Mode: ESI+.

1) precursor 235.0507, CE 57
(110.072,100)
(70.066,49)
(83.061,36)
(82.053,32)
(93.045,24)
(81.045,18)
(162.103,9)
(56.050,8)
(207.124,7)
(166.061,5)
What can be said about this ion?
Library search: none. No formula scored well. Fragments with one fitting formula: 110.072 C5H8N3+, 93.045 C5H5N2+, 83.061 C4H7N2+, 81.045 C4H5N2+, 70.066 C4H8N+, 56.050 C3H6N+. Possible markers: 110.072 (histidine immonium), 70.066 (proline immonium). The spectrum may be mixed. RT = 2.1 min

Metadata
Instrument: Thermo Q Exactive HF hybrid Orbitrap
Preparation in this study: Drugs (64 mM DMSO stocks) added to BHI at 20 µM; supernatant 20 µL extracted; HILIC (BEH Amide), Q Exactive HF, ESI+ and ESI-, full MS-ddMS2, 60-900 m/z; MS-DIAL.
Dose: 20 µM
Run type: medium control
Material: bacterial growth medium
Medium: Brain Heart Infusion
Sample: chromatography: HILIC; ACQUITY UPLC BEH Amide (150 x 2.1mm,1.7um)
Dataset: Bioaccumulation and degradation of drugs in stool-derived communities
